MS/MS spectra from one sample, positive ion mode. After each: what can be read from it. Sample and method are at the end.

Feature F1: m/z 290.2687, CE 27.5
Very strong:
290.2686 [C16H36NO3+ precursor]
Strong:
70.0658 [C4H8N+]; 88.0762 [C4H10NO+]; 102.0918 [C5H12NO+]; 228.2319 [C14H30NO+ (loss of C2H6O2)]
Medium:
57.0707 [C4H9+]
Weak:
71.0861 [C5H11+]; 272.2572
Call: Tentatively 2-[decyl-[2-(2-hydroxyethoxy)ethyl]amino]ethanol, CCCCCCCCCCN(CCO)CCOCCO or a related isomer (C16H35NO3, [M+H]+). Likely class: Organonitrogen compounds. Confidence 0.69.
Possible structures for C16H35NO3 [M+H]+ (probability): 2-[decyl-[2-(2-hydroxyethoxy)ethyl]amino]ethanol, CCCCCCCCCCN(CCO)CCOCCO, p=69% | something else, p=31%

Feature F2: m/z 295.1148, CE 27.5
Very strong:
150.0774 [C6H8N5+]
Medium:
120.0809 [C8H10N+]
Weak:
84.0449 [C4H6NO+]
Call: Ion formula probably C11H15N6O4+. Confidence 0.56.
Possible structures for C11H14N6O4 [M+H]+ (probability): CNc1ncnc2c1ncn2C1OC(C(=O)O)C(N)C1O, p=17% | CC(O)C(NC(=O)N(C)c1ncnc2nc[nH]c12)C(=O)O, p=4% | something else, p=79%

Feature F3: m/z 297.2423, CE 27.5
Very strong:
67.0549 [C5H7+]; 81.0705 [C6H9+]; 95.0860 [C7H11+]; 279.2318 [C18H31O2+ (loss of H2O)]
Strong:
55.0551 [C4H7+]; 69.0705 [C5H9+]; 79.0547 [C6H7+]; 93.0703 [C7H9+]; 109.1015 [C8H13+]; 121.1014 [C9H13+]
Call: Tentatively the lipid FA 18:1;O2 (C18H34O4, [M+H-H2O]+). Confidence 0.55.

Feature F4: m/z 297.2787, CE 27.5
Very strong:
67.0550 [C5H7+]; 81.0705 [C6H9+]; 95.0860 [C7H11+]
Strong:
55.0550 [C4H7+]; 69.0705 [C5H9+]; 83.0861 [C6H11+]; 109.1015 [C8H13+]; 123.1170 [C9H15+]
Medium:
85.0652 [C5H9O+]; 121.1012 [C9H13+]
Call: Ion C19H37O2+, likely [M+H]+ of C19H36O2; structure open. Confidence 0.71.

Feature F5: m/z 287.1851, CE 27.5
Very strong:
67.0549 [C5H7+]; 81.0705 [C6H9+]; 93.0704 [C7H9+]; 95.0859 [C7H11+]; 121.0285 [C7H5O2+]; 153.0181; 251.1642 [C15H23O3+ (loss of 2 H2O)]
Strong:
79.0548 [C6H7+]; 91.0546 [C7H7+]; 119.0859 [C9H11+]
Call: Ion C15H27O5+, likely [M+H]+ of C15H26O5; structure open. Confidence 0.87.

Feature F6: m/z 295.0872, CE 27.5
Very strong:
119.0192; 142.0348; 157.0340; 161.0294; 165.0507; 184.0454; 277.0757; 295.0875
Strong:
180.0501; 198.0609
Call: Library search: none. No confident formula.

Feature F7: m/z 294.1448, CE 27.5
Very strong:
83.0610 [C4H7N2+]; 84.0450 [C4H6NO+]; 120.0810 [C8H10N+]
Strong:
166.0862 [C9H12NO2+]; 276.1342 [C14H18N3O3+ (loss of H2O)]; 277.1182 [C14H17N2O4+ (loss of NH3)]
Medium:
56.0504 [C3H6N+]; 86.0971 [C5H12N+]; 101.0714 [C4H9N2O+]; 231.1133 [C13H15N2O2+ (loss of CH5NO2)]
Call: Tentatively Gln-Phe, NC(=O)CCC(N)C(=O)NC(Cc1ccccc1)C(=O)O or a related isomer (C14H19N3O4, [M+H]+). Likely class: Carboxylic acids and derivatives. Confidence 0.69.
Possible structures for C14H19N3O4 [M+H]+ (probability): Gln-Phe, NC(=O)CCC(N)C(=O)NC(Cc1ccccc1)C(=O)O, p=69% | something else, p=31%

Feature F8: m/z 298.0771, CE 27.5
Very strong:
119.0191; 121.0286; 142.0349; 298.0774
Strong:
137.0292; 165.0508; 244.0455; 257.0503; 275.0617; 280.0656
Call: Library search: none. No confident formula. Losses from the precursor: 3 H2O to 244.0455.

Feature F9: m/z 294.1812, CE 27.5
Very strong:
84.0814 [C5H10N+]
Medium:
84.0451 [C4H6NO+]; 120.0810 [C8H10N+]; 129.1024 [C6H13N2O+]; 130.0500 [C5H8NO3+]; 294.1811 [C15H24N3O3+ precursor]
Weak:
147.0765 [C5H11N2O3+]
Call: Tentatively Lysylphenylalanine, NCCCCC(N)C(=O)NC(Cc1ccccc1)C(=O)O or a related isomer (C15H23N3O3, [M+H]+). Likely class: Carboxylic acids and derivatives. Confidence 0.57.
Possible structures for C15H23N3O3 [M+H]+ (probability): Lysylphenylalanine, NCCCCC(N)C(=O)NC(Cc1ccccc1)C(=O)O, p=57% | phenylalanyllysine, NCCCCC(NC(=O)C(N)Cc1ccccc1)C(=O)O, p=6% | something else, p=37%

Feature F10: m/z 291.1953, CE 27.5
Very strong:
165.0910 [C10H13O2+]
Strong:
123.0439 [C7H7O2+]; 177.0909 [C11H13O2+]; 291.1950 [C18H27O3+ precursor]
Medium:
139.1119 [C9H15O+]; 149.0599 [C9H9O2+]; 179.1068 [C11H15O2+]; 207.1380 [C13H19O2+ (loss of C5H8O)]; 233.1538 [C15H21O2+ (loss of C3H6O)]; 249.1483 [C15H21O3+ (loss of C3H6)]
Call: Ion C18H27O3+, likely [M+H]+ of C18H26O3; structure open. Confidence 0.84.

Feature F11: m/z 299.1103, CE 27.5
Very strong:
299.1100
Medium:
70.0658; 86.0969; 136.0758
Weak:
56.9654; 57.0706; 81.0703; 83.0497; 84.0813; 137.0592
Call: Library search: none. No confident formula. Small ions: 136.0758 C8H10NO+, 86.0969 C5H12N+, 84.0813 C5H10N+, 83.0497 C5H7O+, 81.0703 C6H9+. Commonly read as 136.0758 (tyrosine immonium), 86.0969 (leucine or isoleucine immonium), 84.0813 (lysine or pipecolate immonium), though other structures fit.

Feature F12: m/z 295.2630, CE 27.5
Very strong:
67.0549 [C5H7+]; 81.0705 [C6H9+]; 91.0549 [C7H7+]; 95.0863 [C7H11+]; 109.0652 [C7H9O+]; 295.2634 [C19H35O2+ precursor]
Strong:
69.0707 [C5H9+]; 97.0651 [C6H9O+]; 123.0811 [C8H11O+]; 277.2526 [C19H33O+ (loss of H2O)]
Call: Ion C19H35O2+, likely [M+H]+ of C19H34O2; structure open. Confidence 0.70.

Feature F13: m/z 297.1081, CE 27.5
Very strong:
136.0757 [C8H10NO+]
Strong:
85.0402 [C3H5N2O+]; 88.0399 [C3H6NO2+]; 91.0548 [C7H7+]; 119.0492 [C8H7O+]; 123.0443 [C7H7O2+]; 165.0546 [C9H9O3+]; 182.0811 [C9H12NO3+]; 251.1024 [C12H15N2O4+ (loss of CH2O2)]
Medium:
107.0494 [C7H7O+]
Call: [M+H]+ of C13H16N2O6; probably Aspartyltyrosine, NC(CC(=O)O)C(=O)NC(Cc1ccc(O)cc1)C(=O)O or a near isomer. Likely class: Carboxylic acids and derivatives. Confidence 0.72.
Possible structures for C13H16N2O6 [M+H]+ (probability): Aspartyltyrosine, NC(CC(=O)O)C(=O)NC(Cc1ccc(O)cc1)C(=O)O, p=72% | NC(CC(=O)NC(Cc1ccc(O)cc1)C(=O)O)C(=O)O, p=4% | something else, p=24%

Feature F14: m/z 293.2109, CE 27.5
Very strong:
293.2108 [C18H29O3+ precursor]
Medium:
57.0707 [C4H9+]; 67.0548 [C5H7+]; 81.0705 [C6H9+]; 93.0701 [C7H9+]; 95.0494 [C6H7O+]; 107.0494 [C7H7O+]; 121.0652 [C8H9O+]; 209.1175 [C12H17O3+ (loss of C6H12)]; 237.1121
Call: Composition C18H29O3+; not identified further. Confidence 1.00.

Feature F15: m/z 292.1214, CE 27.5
Very strong:
95.0860 [C7H11+]; 122.0273 [C3H8NO2S+]
Strong:
76.0222 [C2H6NS+]; 81.0704 [C6H9+]; 93.0704 [C7H9+]; 123.0805 [C8H11O+]; 141.0908 [C8H13O2+]; 153.0910 [C9H13O2+]
Medium:
105.0010 [C3H5O2S+]; 188.0701 [C11H10NO2+]
Call: Ion formula probably C12H22NO5S+. Confidence 0.51.

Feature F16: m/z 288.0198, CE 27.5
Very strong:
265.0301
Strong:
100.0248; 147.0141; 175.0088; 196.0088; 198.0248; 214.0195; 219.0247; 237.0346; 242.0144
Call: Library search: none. No confident formula. Losses from the precursor: CH2O2 to 242.0144, C2H2O3 to 214.0195.

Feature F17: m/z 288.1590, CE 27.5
Very strong:
288.1591 [C17H22NO3+ precursor]
Strong:
228.1014 [C14H14NO2+ (loss of C3H8O)]
Medium:
121.0651 [C8H9O+]; 159.0800 [C11H11O+]; 200.1060; 240.1017 [C15H14NO2+ (loss of C2H8O)]; 246.1119 [C14H16NO3+ (loss of C3H6)]; 270.1487 [C17H20NO2+ (loss of H2O)]
Weak:
199.1122 [C14H15O+ (loss of C3H7NO2)]; 255.1251 [C16H17NO2+•]
Call: Ion C17H22NO3+, likely [M+H]+ of C17H21NO3; structure open. Confidence 0.84.

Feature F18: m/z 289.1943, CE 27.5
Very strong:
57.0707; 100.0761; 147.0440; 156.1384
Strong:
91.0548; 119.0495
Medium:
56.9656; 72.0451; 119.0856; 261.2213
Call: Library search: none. No confident formula. Small ions: 156.1384 C9H18NO+, 119.0856 C9H11+, 100.0761 C5H10NO+, 91.0548 C7H7+. Commonly read as 91.0548 (benzyl or tropylium), though other structures fit.

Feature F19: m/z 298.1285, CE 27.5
Very strong:
70.0658 [C4H8N+]; 136.0617; 298.1281 [C14H20NO6+ precursor]
Strong:
105.0703 [C8H9+]; 125.0598 [C7H9O2+]; 138.0551 [C7H8NO2+]
Medium:
95.0496 [C6H7O+]; 127.0392 [C6H7O3+]; 179.0700 [C10H11O3+]; 193.0500 [C10H9O4+]
Call: Ion formula probably C14H20NO6+. Confidence 0.83.

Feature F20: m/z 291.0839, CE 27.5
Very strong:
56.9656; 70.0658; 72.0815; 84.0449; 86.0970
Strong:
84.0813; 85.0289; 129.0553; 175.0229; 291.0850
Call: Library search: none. No confident formula. Small ions: 86.0970 C5H12N+, 85.0289 C4H5O2+, 84.0813 C5H10N+, 84.0449 C4H6NO+. Commonly read as 86.0970 (leucine or isoleucine immonium), 84.0813 (lysine or pipecolate immonium), 84.0449 (glutamate or glutamine fragment), though other structures fit.

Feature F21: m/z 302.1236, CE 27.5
Very strong:
69.0707 [C5H9+]; 85.0290 [C4H5O2+]; 140.0706 [C7H10NO2+]; 182.0812 [C9H12NO3+]
Strong:
67.0550 [C5H7+]; 69.0342 [C4H5O+]; 72.0815 [C4H10N+]; 95.0496 [C6H7O+]; 97.0288 [C5H5O2+]; 112.0759 [C6H10NO+]
Call: Ion C13H20NO7+, likely [M+H]+ of C13H19NO7; structure open. Confidence 0.82.
Possible structures for C13H19NO7 [M+H]+ (probability): CCC1=C(C)C(=O)N(C2OC(CO)C(O)C(O)C2O)C1=O, p=39% | something else, p=61%

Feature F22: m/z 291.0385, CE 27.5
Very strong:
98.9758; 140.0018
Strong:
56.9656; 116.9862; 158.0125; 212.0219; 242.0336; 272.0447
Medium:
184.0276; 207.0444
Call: Reads as calcium adduct ion (CaC9H15O8+). Confidence 0.63.

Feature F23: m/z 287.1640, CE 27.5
Very strong:
57.0707 [C4H9+]; 81.0704 [C6H9+]; 220.7585; 257.0432; 287.1643 [C18H23O3+ precursor]
Strong:
95.0862 [C7H11+]; 132.9721; 245.8645
Call: Ion formula probably C18H23O3+. Confidence 0.86.
Possible structures for C18H22O3 [M+H]+ (probability): CC1(C)C2CCC1(C)C(OC(=O)C(=O)c1ccccc1)C2, p=12% | something else, p=88%

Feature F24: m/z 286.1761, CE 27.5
Very strong:
110.0716 [C5H8N3+]; 286.1762 [C13H24N3O4+ precursor]
Strong:
70.0658 [C4H8N+]; 123.0442 [C7H7O2+]; 163.1230 [C10H15N2+]
Medium:
84.0450 [C4H6NO+]; 95.0609 [C5H7N2+]; 116.0709 [C5H10NO2+]; 156.0768 [C6H10N3O2+]; 254.1500 [C12H20N3O3+ (loss of CH4O)]
Call: Ion C13H24N3O4+, likely [M+H]+ of C13H23N3O4; structure open. Likely class: Carboxylic acids and derivatives. Confidence 0.77.

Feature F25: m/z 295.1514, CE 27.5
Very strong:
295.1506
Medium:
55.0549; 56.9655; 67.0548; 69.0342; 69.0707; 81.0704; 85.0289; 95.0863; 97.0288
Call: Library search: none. No confident formula. Small ions: 97.0288 C5H5O2+, 85.0289 C4H5O2+, 81.0704 C6H9+, 67.0548 C5H7+.

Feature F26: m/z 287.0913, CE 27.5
Very strong:
165.0699 [C13H9+]; 183.0805 [C13H11O+]; 211.0755 [C14H11O2+ (loss of C2H4O3)]; 269.0801
Strong:
91.0547 [C7H7+]; 119.0495 [C8H7O+]; 153.0696 [C12H9+]; 155.0856 [C12H11+]; 181.0645 [C13H9O+]; 287.0901 [C16H15O5+ precursor]
Call: Ion C16H15O5+, likely [M+H]+ of C16H14O5; structure open. Confidence 0.93.

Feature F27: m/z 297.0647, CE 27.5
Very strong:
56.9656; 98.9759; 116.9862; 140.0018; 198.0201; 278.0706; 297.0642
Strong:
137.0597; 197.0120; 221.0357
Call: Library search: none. No confident formula.

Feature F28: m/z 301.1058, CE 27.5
Very strong:
124.0519 [C7H8O2+•]; 301.1058 [C17H17O5+ precursor]
Strong:
95.0498 [C6H7O+]; 109.0287 [C6H5O2+]; 123.0442 [C7H7O2+]; 177.0550 [C10H9O3+]; 283.0960 [C17H15O4+ (loss of H2O)]
Medium:
149.0600 [C9H9O2+]; 268.0734 [C16H12O4+•]; 269.0807 [C16H13O4+ (loss of CH4O)]
Call: Ion C17H17O5+, likely [M+H]+ of C17H16O5; structure open. Confidence 0.82.
Possible structures for C17H16O5 [M+H]+ (probability): COc1cc(C=C(C=O)Oc2ccccc2OC)ccc1O, p=42% | 2,3-bis(4-hydroxy-3-methoxyphenyl)prop-2-enal, COc1cc(C=C(C=O)c2ccc(O)c(OC)c2)ccc1O, p=3% | something else, p=55%

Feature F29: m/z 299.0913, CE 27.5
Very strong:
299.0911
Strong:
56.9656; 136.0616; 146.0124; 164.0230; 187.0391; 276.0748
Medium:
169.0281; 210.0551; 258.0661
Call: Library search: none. No confident formula. Small ions: 136.0616 C5H6N5+. Commonly read as 136.0616 (protonated adenine), though other structures fit.

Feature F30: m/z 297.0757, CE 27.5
Very strong:
213.0909 [C14H13O2+ (loss of C3O3)]; 269.0802 [C16H13O4+ (loss of CO)]
Strong:
81.0704; 93.0702; 95.0859; 121.0286 [C7H5O2+]; 181.0641 [C13H9O+]; 182.0731 [C13H10O+•]; 198.0672 [C13H10O2+•]
Medium:
67.0548 [C5H7+]
Call: Ion C17H13O5+, likely [M+H]+ of C17H12O5; structure open. Confidence 0.84.
Possible structures for C17H12O5 [M+H]+ (probability): aspulvinone E, O=C1OC(=Cc2ccc(O)cc2)C(O)=C1c1ccc(O)cc1, p=16% | 3-(4-hydroxyphenyl)-4-(4-methoxyphenyl)furan-2,5-dione, COc1ccc(C2=C(c3ccc(O)cc3)C(=O)OC2=O)cc1, p=12% | something else, p=72%

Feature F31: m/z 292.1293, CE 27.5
Very strong:
146.0599 [C9H8NO+]; 188.0707 [C11H10NO2+]; 205.0970 [C11H13N2O2+ (loss of C3H5NO2)]
Strong:
60.0452 [C2H6NO+]; 70.0659 [C4H8N+]; 132.0807 [C9H10N+]; 292.1298 [C14H18N3O4+ precursor]
Medium:
72.0814 [C4H10N+]; 122.0274; 130.0651 [C9H8N+]
Call: [M+H]+ of C14H17N3O4; probably NC(CO)C(=O)NC(Cc1c[nH]c2ccccc12)C(=O)O or a near isomer. Likely class: Carboxylic acids and derivatives. Confidence 0.71.
Possible structures for C14H17N3O4 [M+H]+ (probability): NC(CO)C(=O)NC(Cc1c[nH]c2ccccc12)C(=O)O, p=71% | something else, p=29%

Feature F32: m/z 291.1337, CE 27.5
Very strong:
291.1335 [C15H19N2O4+ precursor]
Strong:
84.0814 [C5H10N+]; 132.0841; 138.0913 [C8H12NO+]; 243.1125 [C14H15N2O2+ (loss of CH4O2)]; 273.1226
Medium:
154.0502 [C7H8NO3+]; 202.0605; 228.1033; 245.1281 [C14H17N2O2+ (loss of CH2O2)]
Call: Ion C15H19N2O4+, likely [M+H]+ of C15H18N2O4; structure open. Confidence 0.70.

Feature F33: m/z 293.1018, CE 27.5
Very strong:
69.0342 [C4H5O+]; 115.0544 [C9H7+]; 143.0493 [C10H7O+]; 147.0441 [C9H7O2+]; 171.0439 [C11H7O2+]; 189.0543 [C11H9O3+]
Strong:
133.0648 [C9H9O+]; 161.0595 [C10H9O2+]; 213.0547 [C13H9O3+ (loss of C2H8O3)]; 239.0703 [C15H11O3+ (loss of 3 H2O)]
Call: Ion C15H17O6+, likely [M+H]+ of C15H16O6; structure open. Confidence 0.82.

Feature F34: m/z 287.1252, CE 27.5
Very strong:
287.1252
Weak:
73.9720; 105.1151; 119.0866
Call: Ion formula probably C15H20NaO4+.

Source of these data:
Species named by the depositors: Ginkgo biloba
Mass spectrometer: Q Exactive
Title: Reference metabolome of Ginkgo biloba, several tissues, redundant spectra removed
